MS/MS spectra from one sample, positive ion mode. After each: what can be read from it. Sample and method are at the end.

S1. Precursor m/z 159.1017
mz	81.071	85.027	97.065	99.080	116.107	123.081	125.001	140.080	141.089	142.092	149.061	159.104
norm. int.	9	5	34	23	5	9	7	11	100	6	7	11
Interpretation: Best ion formula, uncertain: C8H15O3+. This scan alone may not settle the call. tR 1.0 min.

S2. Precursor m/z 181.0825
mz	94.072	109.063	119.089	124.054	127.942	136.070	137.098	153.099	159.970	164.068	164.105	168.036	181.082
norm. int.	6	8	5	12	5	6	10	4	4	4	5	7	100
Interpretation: Best ion formula, uncertain: C8H14NaO3+. This scan alone may not settle the call. tR 1.0 min.

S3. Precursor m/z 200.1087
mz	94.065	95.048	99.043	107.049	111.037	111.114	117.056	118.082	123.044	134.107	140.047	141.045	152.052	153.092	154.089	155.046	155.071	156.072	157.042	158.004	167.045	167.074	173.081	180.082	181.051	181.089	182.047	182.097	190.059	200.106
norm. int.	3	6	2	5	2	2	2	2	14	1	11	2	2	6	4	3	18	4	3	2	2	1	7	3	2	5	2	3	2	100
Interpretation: Mass differences fit H2O to 182.097. By mass alone: 94.065 C6H8N+. tR 1.0 min.

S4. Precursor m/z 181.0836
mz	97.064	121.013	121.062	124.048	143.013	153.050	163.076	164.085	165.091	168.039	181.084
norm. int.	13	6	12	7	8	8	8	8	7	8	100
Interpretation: [M+Na]+ of C8H14O3; best candidate, uncertain: Ethyl 3-oxohexanoate, CCCC(=O)CC(=O)OCC. tR 1.0 min.

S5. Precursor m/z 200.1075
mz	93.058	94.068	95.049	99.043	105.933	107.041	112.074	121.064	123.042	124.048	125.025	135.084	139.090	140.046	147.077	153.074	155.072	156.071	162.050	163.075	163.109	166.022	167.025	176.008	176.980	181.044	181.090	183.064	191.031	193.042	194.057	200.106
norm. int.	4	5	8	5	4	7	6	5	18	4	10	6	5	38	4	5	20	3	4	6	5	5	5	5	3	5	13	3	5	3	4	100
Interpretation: Best ion formula, uncertain: C13H14NO+. This scan alone may not settle the call. tR 1.0 min.

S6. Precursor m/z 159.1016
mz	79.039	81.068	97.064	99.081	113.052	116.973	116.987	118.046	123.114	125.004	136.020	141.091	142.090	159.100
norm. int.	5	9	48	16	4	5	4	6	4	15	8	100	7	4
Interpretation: C8H15O3+; most likely C8H14O3 as [M+H]+. No structure assigned. This scan alone may not settle the call. tR 1.0 min.
Peak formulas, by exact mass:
- 159.100 = C8H15O3+ (precursor)
- 141.091 = C8H13O2+ (H2O lost)
- 99.081 = C6H11O+ (C2H4O2 lost)
- 97.064 = C6H9O+ (C2H6O2 lost)
- 79.039 = C2H7O3+ (C6H8 lost)

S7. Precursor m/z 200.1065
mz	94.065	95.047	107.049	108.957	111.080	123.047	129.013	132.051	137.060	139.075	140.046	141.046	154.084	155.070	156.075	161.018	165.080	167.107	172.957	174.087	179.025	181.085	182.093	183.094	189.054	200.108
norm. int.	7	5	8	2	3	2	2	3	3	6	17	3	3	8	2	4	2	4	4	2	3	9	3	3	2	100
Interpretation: Best ion formula, uncertain: C13H14NO+. This scan alone may not settle the call. tR 1.0 min.

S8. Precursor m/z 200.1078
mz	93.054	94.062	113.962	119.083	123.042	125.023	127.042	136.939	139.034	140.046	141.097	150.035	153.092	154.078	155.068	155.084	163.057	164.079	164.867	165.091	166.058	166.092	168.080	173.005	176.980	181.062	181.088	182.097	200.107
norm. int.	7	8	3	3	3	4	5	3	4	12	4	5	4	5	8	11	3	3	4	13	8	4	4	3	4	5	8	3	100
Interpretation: Best ion formula, uncertain: C13H14NO+. This scan alone may not settle the call. tR 1.1 min.

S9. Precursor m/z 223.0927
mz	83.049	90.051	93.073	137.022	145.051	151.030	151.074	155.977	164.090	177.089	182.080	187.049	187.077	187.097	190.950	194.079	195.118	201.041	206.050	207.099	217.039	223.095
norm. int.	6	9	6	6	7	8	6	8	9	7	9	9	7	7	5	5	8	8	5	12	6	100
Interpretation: Best ion formula, uncertain: C10H16NaO4+. This scan alone may not settle the call. tR 1.1 min.

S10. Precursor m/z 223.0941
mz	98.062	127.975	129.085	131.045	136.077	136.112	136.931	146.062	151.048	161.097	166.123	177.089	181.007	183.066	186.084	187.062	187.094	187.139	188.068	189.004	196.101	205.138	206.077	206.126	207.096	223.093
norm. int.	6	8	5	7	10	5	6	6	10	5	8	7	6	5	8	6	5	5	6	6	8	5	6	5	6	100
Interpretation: Best ion formula, uncertain: C10H16NaO4+. This scan alone may not settle the call. tR 1.1 min.

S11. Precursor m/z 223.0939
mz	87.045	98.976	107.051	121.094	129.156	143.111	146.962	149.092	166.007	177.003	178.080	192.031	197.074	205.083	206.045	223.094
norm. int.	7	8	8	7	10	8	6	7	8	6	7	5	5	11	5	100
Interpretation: Best ion formula, uncertain: C10H16NaO4+. This scan alone may not settle the call. tR 1.2 min.

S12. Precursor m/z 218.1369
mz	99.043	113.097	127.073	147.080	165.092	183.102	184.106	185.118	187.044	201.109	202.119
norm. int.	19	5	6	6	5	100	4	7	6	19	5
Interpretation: Mass differences fit NH3 to 201.109. tR 1.3 min.

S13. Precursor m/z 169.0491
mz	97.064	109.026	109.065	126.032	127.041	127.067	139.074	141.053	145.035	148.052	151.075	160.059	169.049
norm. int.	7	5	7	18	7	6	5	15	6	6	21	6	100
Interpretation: Ion formula C8H9O4+; adduct and structure open. This scan alone may not settle the call. tR 1.3 min.

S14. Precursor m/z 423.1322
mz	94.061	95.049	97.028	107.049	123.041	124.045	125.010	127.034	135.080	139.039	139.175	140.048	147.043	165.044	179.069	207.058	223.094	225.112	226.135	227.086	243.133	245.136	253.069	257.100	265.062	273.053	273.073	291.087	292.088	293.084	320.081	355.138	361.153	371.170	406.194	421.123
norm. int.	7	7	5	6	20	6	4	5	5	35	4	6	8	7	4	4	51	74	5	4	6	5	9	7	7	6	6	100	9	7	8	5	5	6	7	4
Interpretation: By mass alone: 107.049 C7H7O+, 95.049 C6H7O+. Tentative formulas, best first: C18H23N4O6S+ (score 0.11, explains 91%). tR 1.3 min.

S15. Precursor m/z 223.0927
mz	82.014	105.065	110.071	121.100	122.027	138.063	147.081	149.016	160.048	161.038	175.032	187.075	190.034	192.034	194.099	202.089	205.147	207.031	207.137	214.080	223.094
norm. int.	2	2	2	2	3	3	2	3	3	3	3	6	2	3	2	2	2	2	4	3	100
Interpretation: Best ion formula, uncertain: C10H16NaO4+. This scan alone may not settle the call. tR 1.3 min.

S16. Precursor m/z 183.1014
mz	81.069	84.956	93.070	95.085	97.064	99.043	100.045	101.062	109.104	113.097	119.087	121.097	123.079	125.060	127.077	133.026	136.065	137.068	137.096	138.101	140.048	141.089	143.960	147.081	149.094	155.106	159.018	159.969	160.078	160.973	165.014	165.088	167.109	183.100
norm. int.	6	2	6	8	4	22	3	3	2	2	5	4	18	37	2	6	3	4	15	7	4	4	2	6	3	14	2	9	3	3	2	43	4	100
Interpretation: Ion formula C10H15O3+; adduct and structure open. This scan alone may not settle the call. tR 1.3 min.
